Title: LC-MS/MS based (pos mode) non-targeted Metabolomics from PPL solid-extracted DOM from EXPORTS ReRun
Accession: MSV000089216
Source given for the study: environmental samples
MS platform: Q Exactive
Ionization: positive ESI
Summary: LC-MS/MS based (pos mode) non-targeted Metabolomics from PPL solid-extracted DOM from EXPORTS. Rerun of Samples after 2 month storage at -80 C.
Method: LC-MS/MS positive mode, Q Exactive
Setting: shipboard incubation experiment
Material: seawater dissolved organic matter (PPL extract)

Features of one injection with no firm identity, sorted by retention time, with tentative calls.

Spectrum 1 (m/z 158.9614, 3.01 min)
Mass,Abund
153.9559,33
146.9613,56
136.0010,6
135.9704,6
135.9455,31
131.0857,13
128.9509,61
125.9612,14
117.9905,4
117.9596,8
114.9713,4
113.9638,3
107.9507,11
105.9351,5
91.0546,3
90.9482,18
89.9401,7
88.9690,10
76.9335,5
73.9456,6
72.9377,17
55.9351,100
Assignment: Reads as inorganic or metal-containing ion.

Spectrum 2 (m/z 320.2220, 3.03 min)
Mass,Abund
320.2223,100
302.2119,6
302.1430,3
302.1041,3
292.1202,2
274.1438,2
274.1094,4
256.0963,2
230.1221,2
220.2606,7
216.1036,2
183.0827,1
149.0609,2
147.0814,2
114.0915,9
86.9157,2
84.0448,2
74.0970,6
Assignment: C19H30NO3+; most likely C19H29NO3 as [M+H]+. No structure assigned.

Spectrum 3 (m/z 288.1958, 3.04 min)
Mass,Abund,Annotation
288.1954,100,C18H26NO2+ precursor
247.1559,2,
242.1251,2,
218.1228,9,
218.0966,4,
214.0927,2,
150.1278,50,C10H16N+
115.0950,4,
114.0913,7,C6H12NO+
77.0420,2,
74.0969,4,C4H12N+
Assignment: Composition C18H26NO2+; not identified further. A better scan would help confirm this.

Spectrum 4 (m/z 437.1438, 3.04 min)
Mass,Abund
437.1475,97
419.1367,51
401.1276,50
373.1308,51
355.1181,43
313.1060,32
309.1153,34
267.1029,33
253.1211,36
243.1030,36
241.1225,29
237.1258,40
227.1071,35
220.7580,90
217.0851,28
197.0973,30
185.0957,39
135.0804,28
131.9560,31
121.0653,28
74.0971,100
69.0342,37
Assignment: By mass alone: 135.0804 C9H11O+, 121.0653 C8H9O+, 74.0971 C4H12N+.

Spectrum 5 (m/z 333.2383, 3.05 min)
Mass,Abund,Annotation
315.1288,5,
287.1292,6,
269.1174,6,
260.1510,10,
242.1381,12,
241.1222,7,
227.1063,5,
215.1066,6,
214.1435,4,C11H20NO3+
213.0905,6,
199.1106,4,
197.0954,6,
185.0967,5,
171.1163,4,C13H15+
171.0806,4,C12H11O+
169.1007,6,C13H13+
157.1010,5,C12H13+
143.0854,6,C11H11+
114.0917,100,C6H12NO+
105.0701,4,C8H9+
74.0970,70,C4H12N+
57.0705,6,C4H9+
Assignment: C16H33N2O5+; most likely C16H29NO5 as [M+NH4]+. No structure assigned. A better scan would help confirm this.

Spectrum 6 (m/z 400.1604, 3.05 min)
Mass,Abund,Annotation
365.1241,7,C18H21O8+
347.1132,4,C18H19O7+
337.1292,4,
319.1185,8,C17H19O6+
301.1085,4,
273.1122,3,
231.1028,4,
147.0805,3,
74.0971,100,C4H12N+
57.0708,8,C4H9+
Assignment: Ion formula probably C18H26NO9+.

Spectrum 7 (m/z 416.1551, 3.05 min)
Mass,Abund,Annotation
381.1154,5,
363.1053,6,
353.1223,4,
343.2655,7,
342.2667,4,
335.1111,7,
318.2782,5,
317.1006,5,
307.1164,4,
243.1009,4,
229.0859,4,
203.0703,3,
147.0651,8,C6H11O4+
133.0858,6,C6H13O3+
121.0864,4,
103.0755,9,C5H11O2+
103.0393,83,C4H7O3+
89.0603,11,C4H9O2+
87.0444,12,C4H7O2+
74.0971,100,
59.0497,7,C3H7O+
57.0705,9,C4H9+
Assignment: Ion formula probably C18H26NO10+.

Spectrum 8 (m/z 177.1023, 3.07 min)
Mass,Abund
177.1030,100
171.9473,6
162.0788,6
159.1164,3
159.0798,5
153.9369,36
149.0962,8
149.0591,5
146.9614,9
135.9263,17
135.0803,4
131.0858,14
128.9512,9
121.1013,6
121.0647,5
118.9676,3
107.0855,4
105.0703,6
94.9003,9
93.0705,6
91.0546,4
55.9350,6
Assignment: Ion formula probably C10H13N2O+.
